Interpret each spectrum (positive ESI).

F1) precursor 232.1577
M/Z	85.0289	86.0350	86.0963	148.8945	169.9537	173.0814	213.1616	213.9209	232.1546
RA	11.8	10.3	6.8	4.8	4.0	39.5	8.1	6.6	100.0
Best ion formula, uncertain: C11H22NO4+. Retention time: 0.8 min.
Assigned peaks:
- 232.1546 = C11H22NO4+ precursor
- 173.0814 = C8H13O4+ (loss of C3H9N)
- 86.0963 = C5H12N+ (loss of C6H10O4)
- 85.0289 = C4H5O2+ (loss of C7H17NO2)

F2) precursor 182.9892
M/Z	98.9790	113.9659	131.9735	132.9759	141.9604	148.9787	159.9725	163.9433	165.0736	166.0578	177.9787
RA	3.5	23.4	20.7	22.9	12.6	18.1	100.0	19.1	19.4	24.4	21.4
Best ion formula, uncertain: C9H4NaOS+. This scan alone may not settle the call. Some main peaks are unassigned, so the spectrum may be mixed. Retention time: 1.9 min.

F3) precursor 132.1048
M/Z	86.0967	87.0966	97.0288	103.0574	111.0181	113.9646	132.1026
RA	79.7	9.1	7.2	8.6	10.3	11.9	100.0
Unknown. Retention time: 0.9 min.

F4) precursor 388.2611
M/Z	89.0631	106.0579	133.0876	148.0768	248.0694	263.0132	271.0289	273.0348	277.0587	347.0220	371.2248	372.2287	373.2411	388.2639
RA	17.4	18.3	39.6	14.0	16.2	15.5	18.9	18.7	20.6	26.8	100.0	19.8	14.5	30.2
Best ion formula, uncertain: C16H38NO9+. This scan alone may not settle the call. Retention time: 2.4 min.

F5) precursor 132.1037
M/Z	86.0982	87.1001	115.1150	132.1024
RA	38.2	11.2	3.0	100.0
C6H14NO2+; most likely C6H13NO2 as [M+H]+. No structure assigned. Likely class: Carboxylic acids and derivatives. Retention time: 1.4 min.
Assigned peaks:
- 132.1024 = C6H14NO2+ precursor
- 86.0982 = C5H12N+ (loss of CH2O2)
Ranked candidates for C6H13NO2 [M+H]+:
- Isoleucine, CCC(C)C(N)C(=O)O, p=0.27
- Leucine, CC(C)CC(N)C(=O)O, p=0.06
- something else, p=0.67

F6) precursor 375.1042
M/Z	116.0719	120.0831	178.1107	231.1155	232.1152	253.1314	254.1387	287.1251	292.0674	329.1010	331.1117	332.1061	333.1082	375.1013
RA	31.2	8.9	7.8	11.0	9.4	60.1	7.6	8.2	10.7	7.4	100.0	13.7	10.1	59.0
C16H20N2NaO5S+; most likely C16H20N2O5S as [M+Na]+. No structure assigned. This scan alone may not settle the call. Retention time: 2.9 min.
Assigned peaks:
- 375.1013 = C16H20N2NaO5S+ precursor
- 331.1117 = C15H20N2NaO3S+ (loss of CO2)
- 292.0674 = C14H14NO4S+ (loss of C2H6NNaO)
- 254.1387 = C13H20NO4+ (loss of C3NNaOS)
- 253.1314 = C14H18N2NaO+ (loss of C2H2O4S)
- 120.0831 = C5H14NS+
- 116.0719 = C5H10NO2+
Ranked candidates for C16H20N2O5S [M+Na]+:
- Benzylpenicilloic acid, CC1(C)SC(C(NC(=O)Cc2ccccc2)C(=O)O)NC1C(=O)O, p=0.38
- CC(C)(S)C(NC=C(NC(=O)Cc1ccccc1)C(=O)O)C(=O)O, p=0.07
- CC1(C)C(C(=O)O)N2C(=O)C(NC(=O)Cc3ccccc3)C2[SH]1O, p=0.04
- something else, p=0.51

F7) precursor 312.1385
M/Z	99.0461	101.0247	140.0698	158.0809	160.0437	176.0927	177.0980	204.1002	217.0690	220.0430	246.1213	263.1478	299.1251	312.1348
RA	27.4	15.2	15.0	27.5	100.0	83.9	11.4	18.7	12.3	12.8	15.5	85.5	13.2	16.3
Low-mass fragments fit 99.0461 C5H7O2+. Retention time: 2.1 min.

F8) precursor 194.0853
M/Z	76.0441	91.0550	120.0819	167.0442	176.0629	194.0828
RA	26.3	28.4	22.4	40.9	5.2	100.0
Not annotated. Retention time: 2.0 min.

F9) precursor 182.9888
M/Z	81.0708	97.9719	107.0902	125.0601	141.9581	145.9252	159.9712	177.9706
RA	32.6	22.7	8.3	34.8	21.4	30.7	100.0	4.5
Best ion formula, uncertain: C9H4NaOS+. This scan alone may not settle the call. Some main peaks are unassigned, so the spectrum may be mixed. Retention time: 1.4 min.

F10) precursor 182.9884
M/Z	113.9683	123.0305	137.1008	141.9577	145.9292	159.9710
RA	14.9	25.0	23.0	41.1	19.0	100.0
Reads as inorganic or metal-containing ion. Retention time: 1.1 min.

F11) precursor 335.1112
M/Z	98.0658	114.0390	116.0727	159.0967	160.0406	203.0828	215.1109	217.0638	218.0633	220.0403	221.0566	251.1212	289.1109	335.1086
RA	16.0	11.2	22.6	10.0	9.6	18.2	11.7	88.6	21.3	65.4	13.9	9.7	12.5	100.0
[M+H]+ of C16H18N2O4S; a weak lead is Penicillin G, CC1(C)SC2C(NC(=O)Cc3ccccc3)C(=O)N2C1C(=O)O or something close to it. Retention time: 2.9 min.
Assigned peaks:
- 335.1086 = C16H19N2O4S+ precursor
- 221.0566 = C10H9N2O4+ (loss of C6H10S)
- 203.0828 = C11H11N2O2+ (loss of C5H8O2S)
- 160.0406 = C9H6NO2+ (loss of C7H13NO2S)
- 116.0727 = C5H10NO2+
- 114.0390 = C5H8NS+
Ranked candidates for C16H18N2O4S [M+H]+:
- Penicillin G, CC1(C)SC2C(NC(=O)Cc3ccccc3)C(=O)N2C1C(=O)O, p=0.33
- something else, p=0.67

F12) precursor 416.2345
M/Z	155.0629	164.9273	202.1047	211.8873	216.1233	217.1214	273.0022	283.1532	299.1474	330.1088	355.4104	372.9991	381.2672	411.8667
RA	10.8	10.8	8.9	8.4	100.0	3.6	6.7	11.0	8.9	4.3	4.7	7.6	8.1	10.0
C20H34NO8+; most likely C20H33NO8 as [M+H]+. No structure assigned. This scan alone may not settle the call. Retention time: 2.5 min.
Assigned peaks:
- 299.1474 = C15H23O6+ (loss of C5H11NO2)
- 283.1532 = C15H23O5+ (loss of C5H11NO3)
- 216.1233 = C10H18NO4+
Ranked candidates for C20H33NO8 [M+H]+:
- COC(=O)CCC(=O)OCCN1C(C)(C)CC(OC(=O)CCC(=O)O)CC1(C)C (in silico), p=0.14
- something else, p=0.86

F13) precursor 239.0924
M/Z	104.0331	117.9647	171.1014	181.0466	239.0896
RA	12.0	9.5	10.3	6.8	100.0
Best ion formula, uncertain: C10H16NaO5+. Another ion of the same compound would help confirm this. Retention time: 2.7 min.

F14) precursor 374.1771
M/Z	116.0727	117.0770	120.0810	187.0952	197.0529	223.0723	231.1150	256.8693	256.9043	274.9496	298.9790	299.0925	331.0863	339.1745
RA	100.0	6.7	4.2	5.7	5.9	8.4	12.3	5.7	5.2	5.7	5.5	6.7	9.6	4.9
Best ion formula, uncertain: C19H24N3O5+. This scan alone may not settle the call. Retention time: 2.9 min.
Assigned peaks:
- 299.0925 = C17H15O5+ (loss of C2H9N3)
- 231.1150 = C13H15N2O2+ (loss of C6H9NO3)
- 223.0723 = C10H11N2O4+ (loss of C9H13NO)
- 120.0810 = C8H10N+
- 116.0727 = C5H10NO2+
Ranked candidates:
- O=C1CCC(C(=O)NC(Cc2ccccc2)C(=O)N2CCCC2C(=O)O)N1 as [M+H]+, p=0.38
- Glu-Phe-Pro, NC(CCC(=O)O)C(=O)NC(Cc1ccccc1)C(=O)N1CCCC1C(=O)O as [M+H-H2O]+, p=0.05
- something else, p=0.57

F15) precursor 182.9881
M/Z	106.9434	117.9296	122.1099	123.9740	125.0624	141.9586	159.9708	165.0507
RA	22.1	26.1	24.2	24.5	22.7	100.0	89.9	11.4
Probably not a sample metabolite as such: iron adduct ion, FeC5H7N2O2+. This scan alone may not settle the call. Retention time: 2.3 min.

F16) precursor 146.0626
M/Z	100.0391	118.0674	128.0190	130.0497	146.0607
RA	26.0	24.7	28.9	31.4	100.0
Best ion formula, uncertain: C9H8NO+. This scan alone may not settle the call. Retention time: 0.9 min.

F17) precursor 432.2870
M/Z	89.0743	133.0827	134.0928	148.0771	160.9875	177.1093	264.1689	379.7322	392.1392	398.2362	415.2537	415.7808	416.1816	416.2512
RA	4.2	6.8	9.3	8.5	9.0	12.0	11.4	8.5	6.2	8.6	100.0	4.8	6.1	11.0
Likely Nonaethylene glycol, OCCOCCOCCOCCOCCOCCOCCOCCOCCO (C18H38O10, [M+NH4]+). Likely class: Organooxygen compounds. This scan alone may not settle the call. Retention time: 2.6 min.
Assigned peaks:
- 416.2512 = C17H38NO10+ (loss of CH4)
- 415.2537 = C18H39O10+ (loss of NH3)
- 398.2362 = C17H36NO9+ (loss of CH6O)
Ranked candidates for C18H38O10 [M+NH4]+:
- Nonaethylene glycol, OCCOCCOCCOCCOCCOCCOCCOCCOCCO, p=0.80
- something else, p=0.20

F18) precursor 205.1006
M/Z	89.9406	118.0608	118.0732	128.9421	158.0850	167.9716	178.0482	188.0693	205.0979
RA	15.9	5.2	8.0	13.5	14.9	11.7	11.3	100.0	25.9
C11H13N2O2+; most likely C11H12N2O2 as [M+H]+. No structure assigned. This scan alone may not settle the call. Retention time: 1.5 min.
Assigned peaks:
- 205.0979 = C11H13N2O2+ precursor
- 188.0693 = C11H10NO2+ (loss of NH3)
Ranked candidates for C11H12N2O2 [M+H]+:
- 2-(1H-indol-3-ylmethylamino)acetic acid, O=C(O)CNCc1c[nH]c2ccccc12, p=0.11
- Tryptophan, NC(Cc1c[nH]c2ccccc12)C(=O)O, p=0.10
- Isotryptophan, NC(Cc1cc2ccccc2[nH]1)C(=O)O, p=0.06
- something else, p=0.73

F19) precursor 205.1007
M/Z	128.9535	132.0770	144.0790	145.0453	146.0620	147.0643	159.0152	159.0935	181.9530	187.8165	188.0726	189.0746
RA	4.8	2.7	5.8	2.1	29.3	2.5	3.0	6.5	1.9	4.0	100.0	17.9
Best ion formula, uncertain: C11H13N2O2+. This scan alone may not settle the call. Retention time: 0.9 min.
Assigned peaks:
- 188.0726 = C11H10NO2+ (loss of NH3)
- 159.0935 = C10H11N2+ (loss of CH2O2)
- 146.0620 = C9H8NO+ (loss of C2H5NO)
Ranked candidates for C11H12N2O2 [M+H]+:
- Tryptophan, NC(Cc1c[nH]c2ccccc12)C(=O)O, p=0.42
- something else, p=0.58

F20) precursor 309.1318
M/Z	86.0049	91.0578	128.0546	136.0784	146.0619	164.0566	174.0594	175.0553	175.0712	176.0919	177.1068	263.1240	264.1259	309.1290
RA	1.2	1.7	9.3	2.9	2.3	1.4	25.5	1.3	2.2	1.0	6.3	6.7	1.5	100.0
Likely benzylpenilloic acid, CC1(C)SC(CNC(=O)Cc2ccccc2)NC1C(=O)O (C15H20N2O3S, [M+H]+). Likely class: Carboxylic acids and derivatives. Retention time: 2.9 min.
Assigned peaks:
- 309.1290 = C15H21N2O3S+ precursor
- 263.1240 = C14H19N2OS+ (loss of CH2O2)
- 177.1068 = C7H17N2OS+ (loss of C8H4O2)
- 174.0594 = C7H12NO2S+ (*CC1NC(C(=O)O)C(C)(C)S1)
- 146.0619 = C9H8NO+ (loss of C6H13NO2S)
- 136.0784 = C5H14NOS+ (loss of C10H7NO2)
- 128.0546 = C6H10NS+ (loss of C9H11NO3)
- 91.0578 = C4H11S+
- 86.0049 = C3H4NS+
Ranked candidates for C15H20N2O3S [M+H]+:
- benzylpenilloic acid, CC1(C)SC(CNC(=O)Cc2ccccc2)NC1C(=O)O, p=0.75
- something else, p=0.25

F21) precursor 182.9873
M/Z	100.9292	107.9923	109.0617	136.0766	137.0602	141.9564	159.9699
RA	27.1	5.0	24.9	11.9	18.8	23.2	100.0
Reads as inorganic or metal-containing ion. This scan alone may not settle the call. Retention time: 2.3 min.

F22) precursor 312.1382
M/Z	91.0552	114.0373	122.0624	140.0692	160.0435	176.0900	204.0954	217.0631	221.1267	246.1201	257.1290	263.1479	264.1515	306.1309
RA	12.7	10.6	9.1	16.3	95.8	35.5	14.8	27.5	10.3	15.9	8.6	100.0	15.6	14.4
Low-mass fragments fit 91.0552 C7H7+. Retention time: 1.9 min.

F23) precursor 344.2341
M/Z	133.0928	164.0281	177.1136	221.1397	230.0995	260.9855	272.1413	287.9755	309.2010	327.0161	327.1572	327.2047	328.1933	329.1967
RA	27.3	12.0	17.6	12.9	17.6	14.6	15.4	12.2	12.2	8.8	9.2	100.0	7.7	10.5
Ion formula C14H34NO8+; adduct and structure open. This scan alone may not settle the call. Retention time: 2.3 min.

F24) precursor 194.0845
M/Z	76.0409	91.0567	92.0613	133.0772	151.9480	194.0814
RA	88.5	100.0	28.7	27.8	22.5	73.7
Ion formula C10H12NO3+; adduct and structure open. This scan alone may not settle the call. Retention time: 2.0 min.

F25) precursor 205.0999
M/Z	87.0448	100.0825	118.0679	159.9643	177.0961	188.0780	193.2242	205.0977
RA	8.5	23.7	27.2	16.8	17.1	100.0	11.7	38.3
Best ion formula, uncertain: C11H13N2O2+. This scan alone may not settle the call. Some main peaks are unassigned, so the spectrum may be mixed. Retention time: 1.5 min.

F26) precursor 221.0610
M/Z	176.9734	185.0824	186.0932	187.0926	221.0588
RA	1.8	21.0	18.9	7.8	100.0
Probably not a sample metabolite as such: calcium adduct ion, CaC9H13N2O2+. Retention time: 1.2 min.

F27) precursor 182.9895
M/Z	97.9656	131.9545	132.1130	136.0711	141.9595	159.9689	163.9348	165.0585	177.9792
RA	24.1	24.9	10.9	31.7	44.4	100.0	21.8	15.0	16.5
Best ion formula, uncertain: C9H4NaOS+. This scan alone may not settle the call. Some main peaks are unassigned, so the spectrum may be mixed. Retention time: 1.4 min.

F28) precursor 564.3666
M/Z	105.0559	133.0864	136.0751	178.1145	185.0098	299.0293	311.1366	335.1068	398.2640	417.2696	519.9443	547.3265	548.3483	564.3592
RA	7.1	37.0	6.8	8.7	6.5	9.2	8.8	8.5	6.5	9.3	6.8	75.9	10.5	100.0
Best ion formula, uncertain: C24H54NO13+. This scan alone may not settle the call. Retention time: 2.9 min.

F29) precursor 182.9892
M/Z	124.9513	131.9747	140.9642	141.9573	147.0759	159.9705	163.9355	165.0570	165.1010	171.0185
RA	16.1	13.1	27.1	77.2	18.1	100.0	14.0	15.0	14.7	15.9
Best ion formula, uncertain: C9H4NaOS+. This scan alone may not settle the call. Some main peaks are unassigned, so the spectrum may be mixed. Retention time: 1.0 min.

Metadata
Species: Homo sapiens
Acquired on: maXis
Preparation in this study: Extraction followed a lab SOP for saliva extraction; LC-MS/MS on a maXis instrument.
Study design: Cultures of human cells and their media were analysed by LC-MS on a maXis instrument.
Run details: material: cell culture; method: maXis
Data set: Human cell cultures
